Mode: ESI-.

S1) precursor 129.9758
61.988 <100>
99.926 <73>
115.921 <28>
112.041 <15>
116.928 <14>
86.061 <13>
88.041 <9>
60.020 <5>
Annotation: No confident formula. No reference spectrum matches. The spectrum may be mixed. RT = 8.4 min Energy setting: 57.

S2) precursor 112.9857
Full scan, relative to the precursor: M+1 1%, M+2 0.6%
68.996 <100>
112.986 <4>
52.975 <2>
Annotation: [M-H]- of C2HF3O2, probably Trifluoroacetic acid, O=C(O)C(F)(F)F. Likely class: Carboxylic acids and derivatives. (p = 0.76). RT = 8.3 min Energy setting: 57.
Peaks:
- 112.986 C2F3O2- precursor
- 68.996 CF3-
Possible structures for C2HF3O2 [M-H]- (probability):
- 76% Trifluoroacetic acid, O=C(O)C(F)(F)F
- 24% not listed

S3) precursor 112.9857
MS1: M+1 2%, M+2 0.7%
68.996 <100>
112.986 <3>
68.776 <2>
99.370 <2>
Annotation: [M-H]- of C2HF3O2, probably Trifluoroacetic acid, O=C(O)C(F)(F)F. This scan alone may not settle the call. (p = 0.72). RT = 8.5 min Energy setting: 57.
Peaks:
- 112.986 C2F3O2- precursor
- 68.996 CF3-
Possible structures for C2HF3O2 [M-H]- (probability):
- 72% Trifluoroacetic acid, O=C(O)C(F)(F)F
- 28% not listed

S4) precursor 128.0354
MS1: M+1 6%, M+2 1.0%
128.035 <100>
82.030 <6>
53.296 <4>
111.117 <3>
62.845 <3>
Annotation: Composition C5H6NO3-; not identified further. This scan alone may not settle the call. RT = 8.5 min Energy setting: 57.

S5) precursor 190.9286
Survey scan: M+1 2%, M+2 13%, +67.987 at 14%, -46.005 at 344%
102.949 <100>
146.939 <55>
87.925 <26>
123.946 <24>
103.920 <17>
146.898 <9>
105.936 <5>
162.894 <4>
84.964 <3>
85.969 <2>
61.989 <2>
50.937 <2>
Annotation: Reads as inorganic or metal-containing ion. (p = 0.80). RT = 8.5 min Energy setting: 57.

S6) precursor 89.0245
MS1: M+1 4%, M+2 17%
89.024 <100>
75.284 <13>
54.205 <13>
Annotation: Best ion formula, uncertain: C3H5O3-. This scan alone may not settle the call. RT = 8.3 min Energy setting: 57.

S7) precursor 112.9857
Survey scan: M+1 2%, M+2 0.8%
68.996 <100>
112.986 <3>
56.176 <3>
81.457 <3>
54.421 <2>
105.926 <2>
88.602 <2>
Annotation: Tentatively Trifluoroacetic acid, O=C(O)C(F)(F)F (C2HF3O2, [M-H]-). This scan alone may not settle the call. (p = 0.59). RT = 8.4 min Energy setting: 57.
Peaks:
- 112.986 C2F3O2- precursor
- 68.996 CF3-
Possible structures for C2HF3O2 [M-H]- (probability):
- 59% Trifluoroacetic acid, O=C(O)C(F)(F)F
- 10% 2,2-difluoro-2-hydroxyacetyl fluoride, O=C(F)C(O)(F)F
- 3% fluoro 2,2-difluoroacetate, O=C(OF)C(F)F
- 28% not listed

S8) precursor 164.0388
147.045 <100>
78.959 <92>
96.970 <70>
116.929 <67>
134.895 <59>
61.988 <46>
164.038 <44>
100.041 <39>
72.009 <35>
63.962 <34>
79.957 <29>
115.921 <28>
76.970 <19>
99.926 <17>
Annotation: Composition C5H10NO3S-; not identified further. Some main peaks are unassigned, so the spectrum may be mixed. The spectrum may be mixed. RT = 8.5 min Energy setting: 57.

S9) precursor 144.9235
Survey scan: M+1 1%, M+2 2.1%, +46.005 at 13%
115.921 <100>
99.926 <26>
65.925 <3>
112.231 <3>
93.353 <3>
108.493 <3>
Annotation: Reads as inorganic or metal-containing ion. (p = 0.80). RT = 8.2 min Energy setting: 57.

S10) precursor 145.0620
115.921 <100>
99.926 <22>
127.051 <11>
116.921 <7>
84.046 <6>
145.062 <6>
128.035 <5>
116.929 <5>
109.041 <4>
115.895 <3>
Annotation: Composition C5H9N2O3-; not identified further. Some main peaks are unassigned, so the spectrum may be mixed. The spectrum may be mixed. RT = 8.5 min Energy setting: 57.

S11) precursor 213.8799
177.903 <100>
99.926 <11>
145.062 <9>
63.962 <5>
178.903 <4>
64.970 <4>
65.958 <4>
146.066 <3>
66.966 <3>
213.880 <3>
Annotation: Reads as inorganic or metal-containing ion. (p = 0.80). RT = 8.5 min Energy setting: 57.

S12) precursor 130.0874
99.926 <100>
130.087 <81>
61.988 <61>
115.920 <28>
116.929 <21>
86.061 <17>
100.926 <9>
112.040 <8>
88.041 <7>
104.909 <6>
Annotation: Best ion formula, uncertain: C6H12NO2-. Some main peaks are unassigned, so the spectrum may be mixed. The spectrum may be mixed. RT = 8.3 min Energy setting: 57.

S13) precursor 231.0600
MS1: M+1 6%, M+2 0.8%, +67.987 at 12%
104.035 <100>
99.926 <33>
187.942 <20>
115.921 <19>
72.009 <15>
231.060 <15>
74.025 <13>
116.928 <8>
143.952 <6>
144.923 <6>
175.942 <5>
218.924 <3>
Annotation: No confident formula. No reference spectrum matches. RT = 8.6 min Energy setting: 57.

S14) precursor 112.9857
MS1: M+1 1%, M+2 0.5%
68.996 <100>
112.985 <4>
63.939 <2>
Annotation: [M-H]- of C2HF3O2, probably Trifluoroacetic acid, O=C(O)C(F)(F)F. Likely class: Carboxylic acids and derivatives. This scan alone may not settle the call. (p = 0.72). RT = 8.5 min Energy setting: 57.
Peaks:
- 112.985 C2F3O2- precursor
- 68.996 CF3-
Possible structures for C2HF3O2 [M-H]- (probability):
- 72% Trifluoroacetic acid, O=C(O)C(F)(F)F
- 28% not listed

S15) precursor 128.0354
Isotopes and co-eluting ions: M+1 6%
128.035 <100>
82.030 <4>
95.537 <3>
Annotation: Composition C5H6NO3-; not identified further. This scan alone may not settle the call. (p = 0.98). RT = 8.5 min Energy setting: 57.
Peaks:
- 128.035 C5H6NO3- precursor
- 82.030 C4H4NO-

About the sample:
Study organism: Eggerthella lenta
Mass spectrometer: Thermo Q Exactive HF hybrid Orbitrap
Sample: material: Bacterial culture supernatant; chromatography: HILIC; ACQUITY UPLC BEH Amide (150 x 2.1mm,1.7um); strain: c; time: 44; arg group: HR
Project: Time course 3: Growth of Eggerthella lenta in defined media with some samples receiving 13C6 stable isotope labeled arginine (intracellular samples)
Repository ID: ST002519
